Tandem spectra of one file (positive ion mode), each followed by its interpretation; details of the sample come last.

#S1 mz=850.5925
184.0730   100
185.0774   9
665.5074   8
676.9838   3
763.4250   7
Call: Likely the lipid PC 40:6;O (C48H84NO9P, [M+H]+). Estimated probability 0.76. Retention 40.9 min.
Assigned peaks: 184.0730 = C5H15NO4P+ | 665.5074 = C36H74O8P+

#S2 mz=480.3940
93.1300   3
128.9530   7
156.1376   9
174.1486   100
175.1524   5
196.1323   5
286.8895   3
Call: Candidate ion formulas, none certain: C29H55NO2P+ 0.10. Retention 40.6 min.

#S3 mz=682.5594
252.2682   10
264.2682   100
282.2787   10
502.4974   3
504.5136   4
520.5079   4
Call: Likely the lipid HexCer 34:1;O2 (C40H77NO8, [M+H-H2O]+). Estimated probability 0.72. Retention 41.2 min.
Assigned peaks: 252.2682 = C17H34N+ | 264.2682 = C18H34N+ | 282.2787 = C18H36NO+ | 520.5079 = C34H66NO2+

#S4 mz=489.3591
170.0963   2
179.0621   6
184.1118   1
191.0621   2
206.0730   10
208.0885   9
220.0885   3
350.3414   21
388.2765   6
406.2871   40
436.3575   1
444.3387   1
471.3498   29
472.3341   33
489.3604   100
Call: Losses from the precursor: NH3 to 472.3341, H2O to 471.3498. Candidate ion formulas, none certain: C30H50ClN2O+ 0.13. Retention 40.8 min.

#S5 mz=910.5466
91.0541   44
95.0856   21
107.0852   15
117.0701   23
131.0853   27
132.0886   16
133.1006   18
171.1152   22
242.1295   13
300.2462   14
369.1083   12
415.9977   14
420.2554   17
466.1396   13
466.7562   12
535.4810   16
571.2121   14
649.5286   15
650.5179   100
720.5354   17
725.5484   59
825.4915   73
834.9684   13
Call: Likely the lipid PI 40:7 (C49H81O13P, [M+H]+). What was isolated is the M+1 isotope of that ion. Estimated probability 0.72. Retention 41.9 min.

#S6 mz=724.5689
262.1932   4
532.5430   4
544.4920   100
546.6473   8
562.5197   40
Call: Best ion formula, uncertain: C42H78NO8+. Estimated probability 0.51. Retention 41.1 min.
Assigned peaks: 532.5430 = C36H70NO+ | 544.4920 = C32H66NO5+ | 562.5197 = C36H68NO3+

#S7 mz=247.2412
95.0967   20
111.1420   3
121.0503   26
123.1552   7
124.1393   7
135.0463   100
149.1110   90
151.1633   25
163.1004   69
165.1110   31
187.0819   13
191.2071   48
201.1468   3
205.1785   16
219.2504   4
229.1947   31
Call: Ion formula C18H31+; adduct and structure open. This scan alone may not settle the call. Much of the strong signal is not assigned to this ion. Retention 41.1 min.

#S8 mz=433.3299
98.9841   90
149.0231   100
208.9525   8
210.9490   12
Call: Best ion formula, uncertain: C27H45O4+. Much of the strong signal is not assigned to this ion. Retention 42.1 min.

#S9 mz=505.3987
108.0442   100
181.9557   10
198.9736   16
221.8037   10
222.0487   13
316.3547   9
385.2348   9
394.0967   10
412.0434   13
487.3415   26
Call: Best ion formula, uncertain: C30H53N2O4+. This scan alone may not settle the call. Estimated probability 0.74. Retention 42.0 min.
Assigned peaks: 108.0442 = C6H6NO+

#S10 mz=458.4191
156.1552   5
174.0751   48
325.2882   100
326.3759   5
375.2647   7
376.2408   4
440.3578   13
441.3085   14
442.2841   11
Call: Ion formula C27H56NO4+; adduct and structure open. This scan alone may not settle the call. Much of the strong signal is not assigned to this ion. Retention 40.3 min.

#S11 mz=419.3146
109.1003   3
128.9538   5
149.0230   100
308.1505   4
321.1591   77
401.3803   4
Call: C26H43O4+; most likely C26H42O4 as [M+H]+. No structure assigned. Estimated probability 0.85. Retention 42.0 min.
Assigned peaks: 149.0230 = C8H5O3+
Structure candidates for C26H42O4 [M+H]+, most likely first: Diisononyl phthalate, CC(C)CCCCCCOC(=O)c1ccccc1C(=O)OCCCCCCC(C)C 0.27 | Octyl decyl phthalate, CCCCCCCCCCOC(=O)c1ccccc1C(=O)OCCCCCCCC 0.07 | 2-(16-methylheptadecoxycarbonyl)benzoic acid, CC(C)CCCCCCCCCCCCCCCOC(=O)c1ccccc1C(=O)O 0.05 | Dinonyl phthalate, CCCCCCCCCOC(=O)c1ccccc1C(=O)OCCCCCCCCC 0.05 | 2-octadecoxycarbonylbenzoic acid, CCCCCCCCCCCCCCCCCCOC(=O)c1ccccc1C(=O)O 0.05 | other 0.51

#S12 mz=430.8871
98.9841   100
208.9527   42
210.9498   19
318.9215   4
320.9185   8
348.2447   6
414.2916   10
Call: Likely inorganic or metal-containing ion. This scan alone may not settle the call. Estimated probability 0.77. Retention 40.9 min.

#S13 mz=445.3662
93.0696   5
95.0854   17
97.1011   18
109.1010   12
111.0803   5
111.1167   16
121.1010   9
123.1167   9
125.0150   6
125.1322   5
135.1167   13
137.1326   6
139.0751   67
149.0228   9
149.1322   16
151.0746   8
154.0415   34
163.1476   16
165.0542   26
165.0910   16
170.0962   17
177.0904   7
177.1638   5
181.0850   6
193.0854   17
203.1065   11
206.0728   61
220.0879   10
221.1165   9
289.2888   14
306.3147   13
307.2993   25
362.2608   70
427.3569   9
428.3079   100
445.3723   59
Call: By mass alone: 170.0962 C12H12N+, 163.1476 C12H19+, 149.1322 C11H17+, 137.1326 C10H17+, 135.1167 C10H15+, 125.1322 C9H17+, 123.1167 C9H15+, 121.1010 C9H13+, 111.1167 C8H15+, 109.1010 C8H13+, 97.1011 C7H13+, 95.0854 C7H11+. Retention 40.2 min.

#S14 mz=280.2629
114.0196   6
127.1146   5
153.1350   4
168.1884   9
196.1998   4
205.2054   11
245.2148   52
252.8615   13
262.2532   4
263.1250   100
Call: Ion formula C18H34NO+; adduct and structure open. This scan alone may not settle the call. Much of the strong signal is not assigned to this ion. Retention 40.6 min.

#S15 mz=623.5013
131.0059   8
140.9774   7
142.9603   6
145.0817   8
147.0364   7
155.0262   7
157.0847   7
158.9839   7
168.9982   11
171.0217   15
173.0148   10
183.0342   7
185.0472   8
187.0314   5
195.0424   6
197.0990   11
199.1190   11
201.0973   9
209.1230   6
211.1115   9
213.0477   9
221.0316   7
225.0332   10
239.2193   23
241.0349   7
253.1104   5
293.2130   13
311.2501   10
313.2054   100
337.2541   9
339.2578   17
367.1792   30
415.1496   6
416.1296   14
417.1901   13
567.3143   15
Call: Ion formula C41H67O4+; adduct and structure open. This scan alone may not settle the call. Much of the strong signal is not assigned to this ion. Retention 42.1 min.

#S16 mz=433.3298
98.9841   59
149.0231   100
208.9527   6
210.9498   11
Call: Best ion formula, uncertain: C27H45O4+. Estimated probability 0.58. Retention 40.9 min.
Assigned peaks: 149.0231 = C8H5O3+
Structure candidates for C27H44O4 [M+H]+, most likely first: 2-O-decyl 1-O-nonyl benzene-1,2-dicarboxylate, CCCCCCCCCCOC(=O)c1ccccc1C(=O)OCCCCCCCCC 0.16 | other 0.84

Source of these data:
Source: Mus musculus
MS platform: LTQ Orbitrap Velos
Method: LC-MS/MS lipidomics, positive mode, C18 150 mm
Treatment: West Nile virus E218A mutant
Extract: MPLEx chloroform/methanol, lipid phase
Material: brain cortex
Time: 2 days
Strain: C57BL/6J
Title: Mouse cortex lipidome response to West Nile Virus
Keywords: omics, lipidomics, WNV
Accession: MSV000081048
